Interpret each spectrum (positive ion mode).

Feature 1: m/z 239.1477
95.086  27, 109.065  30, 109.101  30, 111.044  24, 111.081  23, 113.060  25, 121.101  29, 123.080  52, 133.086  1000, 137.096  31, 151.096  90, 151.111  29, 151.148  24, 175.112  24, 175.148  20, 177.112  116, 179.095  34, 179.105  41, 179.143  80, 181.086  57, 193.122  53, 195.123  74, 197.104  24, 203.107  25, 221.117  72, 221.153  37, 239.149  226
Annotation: [M+H]+ of C10H22O6, probably pentaethylene glycol, OCCOCCOCCOCCOCCO. (p = 0.87). Elutes at 181 s.
Peak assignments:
  m/z 123.080 C8H11O+ (C2H12O5 lost)
  m/z 133.086 C6H13O3+ (piece *CCOCCOCCO)
  m/z 151.096 C6H15O4+ (piece *OCCOCCOCCO)
  m/z 177.112 C8H17O4+ (piece *CCOCCOCCOCCO)
  m/z 195.123 C8H19O5+ (C2H4O lost)
  m/z 239.149 C10H23O6+ (precursor)
Ranked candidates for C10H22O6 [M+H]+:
  pentaethylene glycol, OCCOCCOCCOCCOCCO 0.87
  other 0.13

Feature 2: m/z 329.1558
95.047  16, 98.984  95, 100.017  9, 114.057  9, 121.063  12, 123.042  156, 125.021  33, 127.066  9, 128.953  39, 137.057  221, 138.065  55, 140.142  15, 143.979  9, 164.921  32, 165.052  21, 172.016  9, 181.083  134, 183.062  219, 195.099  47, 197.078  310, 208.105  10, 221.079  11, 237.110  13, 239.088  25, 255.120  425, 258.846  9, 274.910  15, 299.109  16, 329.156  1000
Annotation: Ion C14H26NaO7+, likely [M+Na]+ of C14H26O7; structure open. This scan alone may not settle the call. (p = 0.75). Elutes at 196 s.
Peak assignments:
  m/z 123.042 C5H8NaO2+
  m/z 125.021 C4H6NaO3+
  m/z 137.057 C6H10NaO2+ (C8H16O5 lost)
  m/z 165.052 C7H10NaO3+ (C7H16O4 lost)
  m/z 181.083 C8H14NaO3+ (C6H12O4 lost)
  m/z 183.062 C7H12NaO4+ (C7H14O3 lost)
  m/z 195.099 C9H16NaO3+ (C5H10O4 lost)
  m/z 197.078 C8H14NaO4+ (C6H12O3 lost)
  m/z 239.088 C10H16NaO5+ (C4H10O2 lost)
  m/z 329.156 C14H26NaO7+ (precursor)

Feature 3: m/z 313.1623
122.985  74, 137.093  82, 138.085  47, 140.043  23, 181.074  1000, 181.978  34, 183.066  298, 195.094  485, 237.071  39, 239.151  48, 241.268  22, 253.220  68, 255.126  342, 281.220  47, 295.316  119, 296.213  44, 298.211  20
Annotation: Ion formula probably C14H26NaO6+. This scan alone may not settle the call. Some main peaks are unassigned, so the spectrum may be mixed. Elutes at 238 s.

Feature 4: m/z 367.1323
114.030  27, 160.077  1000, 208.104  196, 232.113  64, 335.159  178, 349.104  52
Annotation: Tentatively COC(=O)C(NC(=O)Cc1ccccc1)C1NC(C(=O)O)C(C)(C)S1 (C17H22N2O5S, [M+H]+). This scan alone may not settle the call. (p = 0.66). Elutes at 221 s.
Peak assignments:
  m/z 160.077 C10H10NO+
  m/z 335.159 C17H23N2O5+ (S lost)
Ranked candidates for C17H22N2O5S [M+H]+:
  COC(=O)C(NC(=O)Cc1ccccc1)C1NC(C(=O)O)C(C)(C)S1 0.66
  other 0.34

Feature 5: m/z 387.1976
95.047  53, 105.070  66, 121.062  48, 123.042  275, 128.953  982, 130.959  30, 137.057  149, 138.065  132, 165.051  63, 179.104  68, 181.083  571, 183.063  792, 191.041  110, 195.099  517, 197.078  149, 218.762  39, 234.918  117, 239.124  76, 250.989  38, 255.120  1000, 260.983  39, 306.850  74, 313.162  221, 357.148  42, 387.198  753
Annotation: Ion C17H32NaO8+, likely [M+Na]+ of C17H32O8; structure open. This scan alone may not settle the call. (p = 0.79). Elutes at 199 s.
Peak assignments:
  m/z 95.047 C4H8NaO+
  m/z 105.070 C8H9+
  m/z 121.062 C6H10NaO+
  m/z 123.042 C5H8NaO2+
  m/z 137.057 C6H10NaO2+
  m/z 165.051 C7H10NaO3+
  m/z 179.104 C9H16NaO2+
  m/z 181.083 C8H14NaO3+
  m/z 183.063 C7H12NaO4+
  m/z 195.099 C9H16NaO3+ (C8H16O5 lost)
  m/z 197.078 C8H14NaO4+ (C9H18O4 lost)
  m/z 239.124 C11H20NaO4+ (C6H12O4 lost)
  m/z 255.120 C11H20NaO5+ (C6H12O3 lost)
  m/z 357.148 C15H26NaO8+ (C2H6 lost)
  m/z 387.198 C17H32NaO8+ (precursor)

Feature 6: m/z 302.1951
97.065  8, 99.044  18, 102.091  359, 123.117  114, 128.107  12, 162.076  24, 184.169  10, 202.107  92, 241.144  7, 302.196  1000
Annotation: [M+H]+ of C15H27NO5; a weak lead is CC1(C)CC(OC(=O)CCC(=O)O)CC(C)(C)N1CCO or something close to it. (p = 0.50). Elutes at 168 s.
Peak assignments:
  m/z 99.044 C5H7O2+
  m/z 102.091 C5H12NO+
  m/z 123.117 C9H15+ (C6H13NO5 lost)
  m/z 162.076 C6H12NO4+ (C9H16O lost)
  m/z 202.107 C9H16NO4+ (C6H12O lost)
  m/z 302.196 C15H28NO5+ (precursor)
Ranked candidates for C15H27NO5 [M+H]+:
  CC1(C)CC(O)CC(C)(C)N1CCOC(=O)CCC(=O)O 0.30
  CC1(C)CC(OC(=O)CCC(=O)O)CC(C)(C)N1CCO 0.30
  other 0.40

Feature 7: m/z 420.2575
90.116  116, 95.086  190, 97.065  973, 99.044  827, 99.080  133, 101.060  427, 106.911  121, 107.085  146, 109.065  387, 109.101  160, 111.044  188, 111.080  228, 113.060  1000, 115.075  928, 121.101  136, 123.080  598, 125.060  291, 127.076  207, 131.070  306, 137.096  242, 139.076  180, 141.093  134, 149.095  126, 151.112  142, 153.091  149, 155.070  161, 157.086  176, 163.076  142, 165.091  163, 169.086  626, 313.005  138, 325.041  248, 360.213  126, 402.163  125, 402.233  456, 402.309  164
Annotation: Ion formula probably C20H38NO8+. This scan alone may not settle the call. (p = 0.73). Elutes at 175 s.
Peak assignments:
  m/z 95.086 C7H11+
  m/z 97.065 C6H9O+
  m/z 99.044 C5H7O2+
  m/z 99.080 C6H11O+
  m/z 101.060 C5H9O2+
  m/z 107.085 C8H11+
  m/z 109.065 C7H9O+
  m/z 109.101 C8H13+
  m/z 111.044 C6H7O2+
  m/z 111.080 C7H11O+
  m/z 113.060 C6H9O2+
  m/z 115.075 C6H11O2+
  m/z 121.101 C9H13+
  m/z 123.080 C8H11O+
  m/z 125.060 C7H9O2+
  m/z 127.076 C7H11O2+
  m/z 131.070 C6H11O3+
  m/z 137.096 C9H13O+
  m/z 139.076 C8H11O2+
  m/z 141.093 C8H13O2+
  m/z 149.095 C10H13O+
  m/z 151.112 C10H15O+
  m/z 153.091 C9H13O2+
  m/z 155.070 C8H11O3+
  m/z 157.086 C8H13O3+
  m/z 163.076 C10H11O2+
  m/z 165.091 C10H13O2+
  m/z 169.086 C9H13O3+

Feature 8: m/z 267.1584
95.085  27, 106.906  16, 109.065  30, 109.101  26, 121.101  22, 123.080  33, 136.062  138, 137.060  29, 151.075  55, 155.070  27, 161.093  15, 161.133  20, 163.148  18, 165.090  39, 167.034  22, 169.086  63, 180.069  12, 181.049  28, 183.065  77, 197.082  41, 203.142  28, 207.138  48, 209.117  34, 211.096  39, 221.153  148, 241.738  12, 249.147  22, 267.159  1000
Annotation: Ion C15H23O4+, likely [M+H]+ of C15H22O4; structure open. (p = 0.84). Elutes at 175 s.
Peak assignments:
  m/z 95.085 C7H11+ (C8H12O4 lost)
  m/z 109.065 C7H9O+ (C8H14O3 lost)
  m/z 109.101 C8H13+ (C7H10O4 lost)
  m/z 121.101 C9H13+ (C6H10O4 lost)
  m/z 123.080 C8H11O+ (C7H12O3 lost)
  m/z 137.060 C8H9O2+ (C7H14O2 lost)
  m/z 151.075 C9H11O2+ (C6H12O2 lost)
  m/z 155.070 C8H11O3+ (C7H12O lost)
  m/z 161.133 C12H17+ (C3H6O4 lost)
  m/z 163.148 C12H19+ (C3H4O4 lost)
  m/z 165.090 C10H13O2+ (C5H10O2 lost)
  m/z 167.034 C8H7O4+ (C7H16 lost)
  m/z 169.086 C9H13O3+ (C6H10O lost)
  m/z 181.049 C9H9O4+ (C6H14 lost)
  m/z 183.065 C9H11O4+ (C6H12 lost)
  m/z 197.082 C10H13O4+ (C5H10 lost)
  m/z 203.142 C14H19O+ (CH2O2 + H2O lost)
  m/z 207.138 C13H19O2+ (C2H4O2 lost)
  m/z 209.117 C12H17O3+ (C3H6O lost)
  m/z 211.096 C11H15O4+ (C4H8 lost)
  m/z 221.153 C14H21O2+ (CH2O2 lost)
  m/z 249.147 C15H21O3+ (H2O lost)
  m/z 267.159 C15H23O4+ (precursor)

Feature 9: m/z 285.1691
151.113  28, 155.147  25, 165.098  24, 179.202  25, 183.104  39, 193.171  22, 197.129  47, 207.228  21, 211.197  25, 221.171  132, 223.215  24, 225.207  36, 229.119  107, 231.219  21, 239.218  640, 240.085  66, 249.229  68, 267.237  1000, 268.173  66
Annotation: Ion formula C15H25O5+; adduct and structure open. Another ion of the same compound would help confirm this. Some main peaks are unassigned, so the spectrum may be mixed. Elutes at 174 s.

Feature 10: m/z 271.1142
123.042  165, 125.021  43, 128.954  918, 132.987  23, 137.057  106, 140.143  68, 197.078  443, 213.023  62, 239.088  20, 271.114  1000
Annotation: Ion formula probably C11H20NaO6+. The call may need more than this one scan. Elutes at 198 s.

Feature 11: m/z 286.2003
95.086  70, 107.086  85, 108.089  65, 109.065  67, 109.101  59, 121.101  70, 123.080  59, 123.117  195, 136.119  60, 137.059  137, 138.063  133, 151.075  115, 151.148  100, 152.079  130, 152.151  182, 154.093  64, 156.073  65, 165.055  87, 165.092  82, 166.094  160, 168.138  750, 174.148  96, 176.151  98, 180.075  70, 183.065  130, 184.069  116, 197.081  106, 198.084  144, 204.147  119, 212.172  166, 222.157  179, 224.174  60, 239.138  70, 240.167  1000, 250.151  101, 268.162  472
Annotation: Ion formula probably C15H28NO4+. This scan alone may not settle the call. Some main peaks are unassigned, so the spectrum may be mixed. Elutes at 166 s.

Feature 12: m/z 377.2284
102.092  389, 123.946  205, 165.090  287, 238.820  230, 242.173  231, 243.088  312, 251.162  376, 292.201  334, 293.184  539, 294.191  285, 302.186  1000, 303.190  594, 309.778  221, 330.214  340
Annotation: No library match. Formula candidates: C17H33N2O7+, score 0.10. Elutes at 244 s.

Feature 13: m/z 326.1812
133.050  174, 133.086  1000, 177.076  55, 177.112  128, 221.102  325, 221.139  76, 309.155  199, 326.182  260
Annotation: Tentatively 1,3,6,9,12,15,18-heptaoxacycloicosan-2-one, O=C1OCCOCCOCCOCCOCCOCCO1 (C13H24O8, [M+NH4]+). (p = 0.70). Elutes at 240 s.
Peak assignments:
  m/z 133.050 C5H9O4+ (C8H19NO4 lost)
  m/z 133.086 C6H13O3+ (C7H15NO5 lost)
  m/z 177.076 C7H13O5+ (C6H15NO3 lost)
  m/z 177.112 C8H17O4+ (C5H11NO4 lost)
  m/z 221.102 C9H17O6+ (C4H11NO2 lost)
  m/z 221.139 C10H21O5+ (C3H7NO3 lost)
  m/z 309.155 C13H25O8+ (NH3 lost)
  m/z 326.182 C13H28NO8+ (precursor)
Ranked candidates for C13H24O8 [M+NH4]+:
  1,3,6,9,12,15,18-heptaoxacycloicosan-2-one, O=C1OCCOCCOCCOCCOCCOCCO1 0.70
  1,4,7,10,13,16-hexaoxacyclooctadecane-2-carboxylic acid, O=C(O)C1COCCOCCOCCOCCOCCO1 0.05
  other 0.25

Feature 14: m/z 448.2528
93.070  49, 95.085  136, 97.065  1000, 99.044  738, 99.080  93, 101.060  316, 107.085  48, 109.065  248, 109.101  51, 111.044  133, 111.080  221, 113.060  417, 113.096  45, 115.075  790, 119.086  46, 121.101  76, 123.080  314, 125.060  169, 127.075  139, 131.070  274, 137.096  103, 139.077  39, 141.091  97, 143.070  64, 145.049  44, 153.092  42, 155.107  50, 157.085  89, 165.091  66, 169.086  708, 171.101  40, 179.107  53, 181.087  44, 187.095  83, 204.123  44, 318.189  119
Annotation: Ion formula probably C21H38NO9+. (p = 0.59). Elutes at 186 s.
Peak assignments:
  m/z 93.070 C7H9+
  m/z 95.085 C7H11+
  m/z 97.065 C6H9O+
  m/z 99.044 C5H7O2+
  m/z 99.080 C6H11O+
  m/z 101.060 C5H9O2+
  m/z 107.085 C8H11+
  m/z 109.065 C7H9O+
  m/z 109.101 C8H13+
  m/z 111.044 C6H7O2+
  m/z 111.080 C7H11O+
  m/z 113.060 C6H9O2+
  m/z 113.096 C7H13O+
  m/z 115.075 C6H11O2+
  m/z 119.086 C9H11+
  m/z 121.101 C9H13+
  m/z 123.080 C8H11O+
  m/z 125.060 C7H9O2+
  m/z 127.075 C7H11O2+
  m/z 131.070 C6H11O3+
  m/z 137.096 C9H13O+
  m/z 141.091 C8H13O2+
  m/z 143.070 C7H11O3+
  m/z 145.049 C6H9O4+
  m/z 153.092 C9H13O2+
  m/z 155.107 C9H15O2+
  m/z 157.085 C8H13O3+
  m/z 165.091 C10H13O2+
  m/z 169.086 C9H13O3+
  m/z 171.101 C9H15O3+
  m/z 179.107 C11H15O2+
  m/z 181.087 C10H13O3+
  m/z 187.095 C9H15O4+
  m/z 204.123 C9H18NO4+
  m/z 318.189 C15H28NO6+ (C6H10O3 lost)

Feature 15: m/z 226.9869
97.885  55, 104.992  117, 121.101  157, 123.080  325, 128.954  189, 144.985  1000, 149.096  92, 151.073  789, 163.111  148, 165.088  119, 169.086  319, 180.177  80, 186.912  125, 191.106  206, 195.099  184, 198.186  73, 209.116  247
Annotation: Likely salt cluster ion: C4H7O5Na4+. (p = 0.97). Elutes at 197 s.

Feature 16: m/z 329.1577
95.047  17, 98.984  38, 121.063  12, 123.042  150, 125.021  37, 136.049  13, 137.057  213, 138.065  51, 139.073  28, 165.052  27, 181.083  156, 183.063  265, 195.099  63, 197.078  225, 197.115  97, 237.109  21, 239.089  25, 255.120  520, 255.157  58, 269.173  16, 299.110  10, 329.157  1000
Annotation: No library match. Formula candidates: C14H26NaO7+, score 0.11. Precursor loses C2H2O3 to 255.157, C5H8O4 to 197.115. Elutes at 258 s.

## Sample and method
Species: Homo sapiens
Instrument: LTQ Orbitrap Velos
Method: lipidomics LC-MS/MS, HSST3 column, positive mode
Time: 48 h
Treatment: mock infection (control)
Material: primary lung fibroblasts
Data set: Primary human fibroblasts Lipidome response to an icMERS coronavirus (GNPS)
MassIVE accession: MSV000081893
